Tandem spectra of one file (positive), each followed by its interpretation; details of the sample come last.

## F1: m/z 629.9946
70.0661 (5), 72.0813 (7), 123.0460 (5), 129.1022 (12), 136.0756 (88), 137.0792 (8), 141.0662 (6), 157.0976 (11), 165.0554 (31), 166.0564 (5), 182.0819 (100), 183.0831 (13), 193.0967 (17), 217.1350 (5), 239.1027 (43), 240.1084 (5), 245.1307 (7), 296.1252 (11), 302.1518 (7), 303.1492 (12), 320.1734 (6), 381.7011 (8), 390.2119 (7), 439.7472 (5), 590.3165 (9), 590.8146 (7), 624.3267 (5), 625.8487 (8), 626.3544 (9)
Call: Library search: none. No confident formula. Low-mass fragments fit 157.0976 C7H13N2O2+, 141.0662 C6H9N2O2+, 72.0813 C4H10N+. RT = 237 s

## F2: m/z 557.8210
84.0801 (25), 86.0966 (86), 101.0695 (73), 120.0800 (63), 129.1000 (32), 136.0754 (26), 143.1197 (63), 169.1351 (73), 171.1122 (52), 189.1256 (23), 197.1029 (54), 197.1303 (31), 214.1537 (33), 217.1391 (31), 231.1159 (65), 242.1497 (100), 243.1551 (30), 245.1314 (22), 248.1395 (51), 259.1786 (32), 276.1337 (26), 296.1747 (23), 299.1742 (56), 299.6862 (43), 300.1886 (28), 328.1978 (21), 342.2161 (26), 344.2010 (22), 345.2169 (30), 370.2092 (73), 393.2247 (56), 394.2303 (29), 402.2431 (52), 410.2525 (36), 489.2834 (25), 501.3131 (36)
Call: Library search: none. No confident formula. Low-mass fragments fit 86.0966 C5H12N+. RT = 250 s

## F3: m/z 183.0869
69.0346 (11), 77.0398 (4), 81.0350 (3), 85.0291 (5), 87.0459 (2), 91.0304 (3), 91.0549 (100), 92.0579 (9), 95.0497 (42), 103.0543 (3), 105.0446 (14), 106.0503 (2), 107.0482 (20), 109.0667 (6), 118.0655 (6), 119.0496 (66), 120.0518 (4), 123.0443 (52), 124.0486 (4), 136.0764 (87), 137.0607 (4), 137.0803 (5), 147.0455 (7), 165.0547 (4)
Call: Ion formula C6H15O6+; adduct and structure open. Some main peaks are unassigned, so the spectrum may be mixed. RT = 20 s

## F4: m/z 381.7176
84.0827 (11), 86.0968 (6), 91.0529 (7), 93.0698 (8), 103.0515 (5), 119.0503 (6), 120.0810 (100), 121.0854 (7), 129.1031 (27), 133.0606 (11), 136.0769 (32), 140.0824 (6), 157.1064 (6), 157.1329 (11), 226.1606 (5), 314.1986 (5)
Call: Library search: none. No confident formula. Low-mass fragments fit 140.0824 C6H10N3O+, 129.1031 C6H13N2O+, 120.0810 C8H10N+, 93.0698 C7H9+, 86.0968 C5H12N+. RT = 214 s

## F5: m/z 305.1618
70.0658 (46, C4H8N+), 71.0678 (6), 112.0862 (54), 117.0326 (14), 129.1019 (12, C6H13N2O+), 145.0287 (61, C9H5O2+), 146.0328 (6), 149.0607 (19, C9H9O2+), 177.0557 (100, C10H9O3+), 178.0539 (8), 194.0852 (5)
Call: Ion C15H21N4O3+, likely [M+H]+ of C15H20N4O3; structure open. Class: Cinnamic acids and derivatives. RT = 212 s.
Chance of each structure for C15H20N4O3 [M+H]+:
COc1cc(C=CC(=O)NC2CCCN2C(=N)N)ccc1O (in silico) 17%
COc1ccc(C=CC(=O)NC2CCCN2C(=N)N)cc1O 6%
not listed 77%

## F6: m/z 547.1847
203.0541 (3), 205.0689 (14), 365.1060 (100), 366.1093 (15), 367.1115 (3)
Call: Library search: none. Candidate ion formulas, none certain: C31H28N2NaO6+ (score 0.17, explains 100%). RT = 19 s

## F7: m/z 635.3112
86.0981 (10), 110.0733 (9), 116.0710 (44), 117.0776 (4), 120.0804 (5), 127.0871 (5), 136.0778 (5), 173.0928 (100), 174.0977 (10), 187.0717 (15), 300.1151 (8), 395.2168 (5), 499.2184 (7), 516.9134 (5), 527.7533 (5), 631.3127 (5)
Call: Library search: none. No confident formula. Low-mass fragments fit 173.0928 C7H13N2O3+, 127.0871 C6H11N2O+, 116.0710 C5H10NO2+. RT = 206 s

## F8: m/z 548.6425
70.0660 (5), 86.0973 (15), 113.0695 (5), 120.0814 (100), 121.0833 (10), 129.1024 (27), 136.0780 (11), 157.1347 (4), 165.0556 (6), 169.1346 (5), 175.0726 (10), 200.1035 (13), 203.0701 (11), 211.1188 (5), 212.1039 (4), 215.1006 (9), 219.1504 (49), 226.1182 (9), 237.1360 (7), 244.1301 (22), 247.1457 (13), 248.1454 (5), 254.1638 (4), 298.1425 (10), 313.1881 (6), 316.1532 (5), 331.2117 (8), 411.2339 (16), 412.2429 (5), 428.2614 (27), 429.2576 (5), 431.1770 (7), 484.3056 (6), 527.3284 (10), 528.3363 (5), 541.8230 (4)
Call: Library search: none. No confident formula. Low-mass fragments fit 129.1024 C6H13N2O+, 120.0814 C8H10N+, 86.0973 C5H12N+. RT = 243 s

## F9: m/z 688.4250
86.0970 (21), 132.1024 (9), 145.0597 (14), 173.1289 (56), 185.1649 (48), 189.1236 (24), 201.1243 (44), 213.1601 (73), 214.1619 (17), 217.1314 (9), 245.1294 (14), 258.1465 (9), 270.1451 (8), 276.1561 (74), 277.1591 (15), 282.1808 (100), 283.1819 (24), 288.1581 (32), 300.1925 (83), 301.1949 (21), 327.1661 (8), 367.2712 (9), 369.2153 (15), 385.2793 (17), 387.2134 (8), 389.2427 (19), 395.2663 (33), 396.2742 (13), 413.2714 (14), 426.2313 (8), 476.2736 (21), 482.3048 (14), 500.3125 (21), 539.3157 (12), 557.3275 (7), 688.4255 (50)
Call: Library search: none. No confident formula. Low-mass fragments fit 173.1289 C8H17N2O2+, 132.1024 C6H14NO2+, 86.0970 C5H12N+. RT = 252 s

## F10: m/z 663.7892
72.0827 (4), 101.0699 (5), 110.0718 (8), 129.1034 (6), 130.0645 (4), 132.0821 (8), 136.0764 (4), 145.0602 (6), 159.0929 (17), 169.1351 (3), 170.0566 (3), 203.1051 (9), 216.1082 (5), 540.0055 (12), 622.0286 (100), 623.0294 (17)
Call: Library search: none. No confident formula. Low-mass fragments fit 159.0929 C10H11N2+, 110.0718 C5H8N3+. RT = 232 s

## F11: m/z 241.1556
84.0818 (4, C5H10N+), 110.0686 (3), 127.0498 (19, C5H7N2O2+), 128.1089 (7), 136.0765 (3, C8H10NO+), 168.1027 (4, C9H14NO2+ (C3H7NO lost)), 196.0979 (12, C10H14NO3+ (C2H7N lost)), 241.1556 (100, precursor)
Call: Ion C12H21N2O3+, likely [M+H]+ of C12H20N2O3; structure open. A better scan would help confirm this. RT = 25 s

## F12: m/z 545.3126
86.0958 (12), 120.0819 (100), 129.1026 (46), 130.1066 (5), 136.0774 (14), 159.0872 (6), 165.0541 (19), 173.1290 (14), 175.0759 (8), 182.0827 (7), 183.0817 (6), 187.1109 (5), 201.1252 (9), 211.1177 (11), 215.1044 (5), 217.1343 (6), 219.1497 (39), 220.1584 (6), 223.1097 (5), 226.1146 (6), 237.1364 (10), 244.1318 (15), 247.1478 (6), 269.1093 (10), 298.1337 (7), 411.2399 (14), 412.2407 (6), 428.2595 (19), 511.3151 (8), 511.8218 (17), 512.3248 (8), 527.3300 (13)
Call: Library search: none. No confident formula. Low-mass fragments fit 173.1290 C8H17N2O2+, 129.1026 C6H13N2O+. RT = 243 s

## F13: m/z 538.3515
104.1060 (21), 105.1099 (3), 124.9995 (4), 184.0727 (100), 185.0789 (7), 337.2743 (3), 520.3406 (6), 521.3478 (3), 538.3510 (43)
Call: Ion formula C26H53NO8P+; adduct and structure open. A better scan would help confirm this. RT = 353 s

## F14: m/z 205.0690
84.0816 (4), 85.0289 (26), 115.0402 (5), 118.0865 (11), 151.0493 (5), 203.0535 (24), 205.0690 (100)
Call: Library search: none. No confident formula. Low-mass fragments fit 84.0816 C5H10N+. RT = 15 s

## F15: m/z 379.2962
81.0711 (8, C6H9+), 109.1011 (10, C8H13+), 119.0863 (10, C9H11+), 123.1171 (13, C9H15+), 129.0710 (11, C10H9+), 133.0649 (14, C9H9O+), 135.0818 (13, C9H11O+), 143.0868 (8, C11H11+), 147.0809 (52, C10H11O+), 149.0596 (9, C9H9O2+), 149.0974 (10, C10H13O+), 151.0752 (23, C9H11O2+), 157.1010 (11, C12H13+), 161.0961 (17, C11H13O+), 163.0759 (44, C10H11O2+), 164.0719 (9, C9H10NO2+), 165.0921 (14, C10H13O2+), 171.1194 (10), 175.0746 (35), 175.1119 (26, C12H15O+), 185.0949 (14), 189.0900 (11), 199.1126 (14, C14H15O+), 203.1078 (18, C13H15O2+), 227.1786 (21), 245.1896 (38), 246.1939 (10), 255.1744 (19), 273.1853 (38), 274.1900 (8), 290.2083 (16), 344.2588 (100, C22H34NO2+ (H2O + NH3 lost)), 345.2653 (16), 361.2854 (95, C22H37N2O2+ (H2O lost)), 362.2874 (19), 379.2960 (9, precursor)
Call: Tentative composition C22H39N2O3+. RT = 322 s

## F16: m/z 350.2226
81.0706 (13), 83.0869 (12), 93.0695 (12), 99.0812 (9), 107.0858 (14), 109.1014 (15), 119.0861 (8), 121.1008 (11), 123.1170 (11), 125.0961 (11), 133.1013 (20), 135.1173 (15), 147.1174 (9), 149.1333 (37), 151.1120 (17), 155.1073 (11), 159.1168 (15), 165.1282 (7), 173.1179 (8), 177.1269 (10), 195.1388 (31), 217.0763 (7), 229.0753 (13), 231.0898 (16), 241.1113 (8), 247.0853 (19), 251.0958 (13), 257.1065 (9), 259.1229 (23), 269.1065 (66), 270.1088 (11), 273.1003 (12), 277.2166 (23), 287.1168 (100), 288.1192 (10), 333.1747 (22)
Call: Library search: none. No confident formula. Low-mass fragments fit 173.1179 C9H17O3+, 165.1282 C11H17O+, 159.1168 C12H15+, 155.1073 C9H15O2+, 151.1120 C10H15O+, 149.1333 C11H17+, 147.1174 C11H15+, 135.1173 C10H15+, 133.1013 C10H13+, 123.1170 C9H15+, 119.0861 C9H11+, 109.1014 C8H13+, 107.0858 C8H11+, 99.0812 C6H11O+, 81.0706 C6H9+. RT = 311 s

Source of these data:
Source given for the study: food metagenome
MS platform: maXis
Preparation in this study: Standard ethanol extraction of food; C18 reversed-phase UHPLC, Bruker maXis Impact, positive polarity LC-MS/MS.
Sample metadata: method: C18 RP-UHPLC, positive polarity, maXis Impact; extract: ethanol; material: food; food item: Wheat bread
Study: GFOP - Food - Plate9 complex
Keywords: Global FoodOmics, GFOP, food, complex, metabolome, microbiome
